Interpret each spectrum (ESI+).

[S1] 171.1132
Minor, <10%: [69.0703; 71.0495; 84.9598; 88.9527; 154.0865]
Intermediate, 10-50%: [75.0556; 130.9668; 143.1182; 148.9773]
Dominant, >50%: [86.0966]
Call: C8H15N2O2+; most likely C8H14N2O2 as [M+H]+. No structure assigned. RT 0.6 min.
Peak formulas, by exact mass: 154.0865 C8H12NO2+; 143.1182 C7H15N2O+; 86.0966 C5H12N+; 75.0556 C2H7N2O+; 71.0495 C4H7O+; 69.0703 C5H9+

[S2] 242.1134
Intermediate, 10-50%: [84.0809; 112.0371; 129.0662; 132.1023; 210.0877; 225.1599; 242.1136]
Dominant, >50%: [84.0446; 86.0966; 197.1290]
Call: C10H16N3O4+; most likely C10H15N3O4 as [M+H]+. No structure assigned. This scan alone may not settle the call. RT 0.6 min.
Peak formulas, by exact mass: 242.1136 C10H16N3O4+ (precursor); 210.0877 C9H12N3O3+; 132.1023 C6H14NO2+; 129.0662 C5H9N2O2+; 86.0966 C5H12N+; 84.0809 C5H10N+; 84.0446 C4H6NO+

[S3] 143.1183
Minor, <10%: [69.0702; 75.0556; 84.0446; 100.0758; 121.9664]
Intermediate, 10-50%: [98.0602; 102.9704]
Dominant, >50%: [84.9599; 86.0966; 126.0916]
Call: Ion formula probably C7H15N2O+. RT 0.6 min.
Peak formulas, by exact mass: 126.0916 C7H12NO+; 100.0758 C5H10NO+; 98.0602 C5H8NO+; 86.0966 C5H12N+; 84.0446 C4H6NO+; 75.0556 C2H7N2O+; 69.0702 C5H9+

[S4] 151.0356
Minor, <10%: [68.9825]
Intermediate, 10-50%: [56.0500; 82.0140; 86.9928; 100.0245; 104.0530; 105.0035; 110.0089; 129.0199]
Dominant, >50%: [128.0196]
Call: Probably not a sample metabolite as such: magnesium adduct ion, MgC5H7N2O2+. RT 0.6 min.

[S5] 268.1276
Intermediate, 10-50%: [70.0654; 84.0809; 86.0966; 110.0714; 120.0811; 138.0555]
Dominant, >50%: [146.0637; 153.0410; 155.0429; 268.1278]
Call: C10H19N3NaO4+; most likely C10H19N3O4 as [M+Na]+. No structure assigned. Likely class: Carboxylic acids and derivatives. Another ion of the same compound would help confirm this. RT 0.6 min.
Peak formulas, by exact mass: 268.1278 C10H19N3NaO4+ (precursor); 155.0429 C4H8N2NaO3+; 138.0555 C7H8NO2+; 120.0811 C8H10N+; 110.0714 C5H8N3+; 86.0966 C5H12N+; 84.0809 C5H10N+; 70.0654 C4H8N+

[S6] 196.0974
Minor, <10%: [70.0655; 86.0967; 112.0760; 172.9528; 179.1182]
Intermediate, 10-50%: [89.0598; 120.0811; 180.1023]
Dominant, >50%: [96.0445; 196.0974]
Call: The ion is C10H14NO3+. This scan alone may not settle the call. RT 0.6 min.
Peak formulas, by exact mass: 196.0974 C10H14NO3+ (precursor); 120.0811 C8H10N+; 112.0760 C6H10NO+; 96.0445 C5H6NO+; 89.0598 C4H9O2+; 70.0655 C4H8N+

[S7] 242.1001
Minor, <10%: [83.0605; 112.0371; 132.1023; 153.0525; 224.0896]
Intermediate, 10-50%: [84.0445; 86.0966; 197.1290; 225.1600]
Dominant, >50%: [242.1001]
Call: The ion is C9H17NNaO5+. RT 0.6 min.
Peak formulas, by exact mass: 242.1001 C9H17NNaO5+ (precursor); 224.0896 C9H15NNaO4+; 153.0525 C6H10NaO3+; 132.1023 C6H14NO2+; 112.0371 C3H7NNaO2+; 86.0966 C5H12N+; 84.0445 C4H6NO+

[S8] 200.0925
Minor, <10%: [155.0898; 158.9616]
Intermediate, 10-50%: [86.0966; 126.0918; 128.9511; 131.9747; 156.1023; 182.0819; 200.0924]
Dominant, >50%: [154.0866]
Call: Ion formula probably C9H14NO4+. RT 0.6 min.
Peak formulas, by exact mass: 200.0924 C9H14NO4+ (precursor); 182.0819 C9H12NO3+; 156.1023 C8H14NO2+; 154.0866 C8H12NO2+; 126.0918 C7H12NO+; 86.0966 C5H12N+

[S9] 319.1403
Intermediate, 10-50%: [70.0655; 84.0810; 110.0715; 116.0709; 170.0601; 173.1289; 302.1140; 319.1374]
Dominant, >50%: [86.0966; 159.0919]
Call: [M+H]+ of C15H18N4O4; a weak lead is Trp-Asn, NC(=O)CC(NC(=O)C(N)Cc1c[nH]c2ccccc12)C(=O)O or something close to it. Likely class: Carboxylic acids and derivatives. RT 0.6 min.
Peak formulas, by exact mass: 319.1374 C15H19N4O4+ (precursor); 302.1140 C15H16N3O4+; 170.0601 C11H8NO+; 159.0919 C10H11N2+; 116.0709 C5H10NO2+; 110.0715 C5H8N3+; 86.0966 C5H12N+; 84.0810 C5H10N+; 70.0655 C4H8N+
Structure candidates for C15H18N4O4 [M+H]+, most likely first: 67% Trp-Asn, NC(=O)CC(NC(=O)C(N)Cc1c[nH]c2ccccc12)C(=O)O; 33% something else

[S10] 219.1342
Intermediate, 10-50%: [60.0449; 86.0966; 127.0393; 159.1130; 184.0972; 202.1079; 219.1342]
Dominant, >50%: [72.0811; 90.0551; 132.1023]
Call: [M+H]+ of C9H18N2O4; a weak lead is Ser-Ile, CCC(C)C(NC(=O)C(N)CO)C(=O)O or something close to it. Likely class: Carboxylic acids and derivatives. RT 0.7 min.
Peak formulas, by exact mass: 219.1342 C9H19N2O4+ (precursor); 202.1079 C9H16NO4+; 184.0972 C9H14NO3+; 159.1130 C7H15N2O2+; 132.1023 C6H14NO2+; 127.0393 C6H7O3+; 90.0551 C3H8NO2+; 86.0966 C5H12N+; 72.0811 C4H10N+; 60.0449 C2H6NO+

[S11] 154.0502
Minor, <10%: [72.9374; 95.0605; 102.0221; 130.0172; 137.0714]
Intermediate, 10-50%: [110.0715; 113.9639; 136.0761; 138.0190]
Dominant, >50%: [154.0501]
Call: Ion formula probably C7H8NO3+. RT 0.7 min.

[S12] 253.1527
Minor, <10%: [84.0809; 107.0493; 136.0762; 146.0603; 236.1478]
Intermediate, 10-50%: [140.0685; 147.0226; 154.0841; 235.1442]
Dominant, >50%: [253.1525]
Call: C11H22N2NaO3+; most likely C11H22N2O3 as [M+Na]+. No structure assigned. Likely class: Carboxylic acids and derivatives. This scan alone may not settle the call. RT 0.7 min.
Peak formulas, by exact mass: 253.1525 C11H22N2NaO3+ (precursor); 154.0841 C6H13NNaO2+; 140.0685 C5H11NNaO2+; 136.0762 C8H10NO+; 107.0493 C7H7O+; 84.0809 C5H10N+
Structure candidates for C11H22N2O3 [M+Na]+, most likely first: 6% Leucylvaline, CC(C)CC(N)C(=O)NC(C(=O)O)C(C)C; 6% Valylleucine, CC(C)CC(NC(=O)C(N)C(C)C)C(=O)O; 5% ValylIsoleucine, CCC(C)C(NC(=O)C(N)C(C)C)C(=O)O; 83% something else

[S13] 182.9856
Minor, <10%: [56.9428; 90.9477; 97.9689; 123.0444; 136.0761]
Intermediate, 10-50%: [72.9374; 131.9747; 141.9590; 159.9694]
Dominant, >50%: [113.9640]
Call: Likely inorganic or metal-containing ion. RT 0.7 min.

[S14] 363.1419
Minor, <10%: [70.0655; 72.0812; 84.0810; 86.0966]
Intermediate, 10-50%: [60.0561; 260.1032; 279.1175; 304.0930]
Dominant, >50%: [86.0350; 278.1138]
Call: Low-mass fragments fit 86.0966 C5H12N+, 84.0810 C5H10N+, 72.0812 C4H10N+, 70.0655 C4H8N+. Formula: undetermined. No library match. RT 0.7 min.

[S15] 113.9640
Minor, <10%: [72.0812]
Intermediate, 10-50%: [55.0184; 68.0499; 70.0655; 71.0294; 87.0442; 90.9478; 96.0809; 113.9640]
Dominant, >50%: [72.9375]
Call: Probably not a sample metabolite as such: iron adduct ion, FeC2H4NO+. RT 0.7 min.

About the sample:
Sample origin: Homo sapiens
Acquired on: Q Exactive
Study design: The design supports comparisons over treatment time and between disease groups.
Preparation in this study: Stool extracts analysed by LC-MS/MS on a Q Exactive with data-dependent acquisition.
Clinical group: inflammatory bowel disease
Material: feces
Time: week 3
Study: Untargeted Metabolomics Samples UCSD
Repository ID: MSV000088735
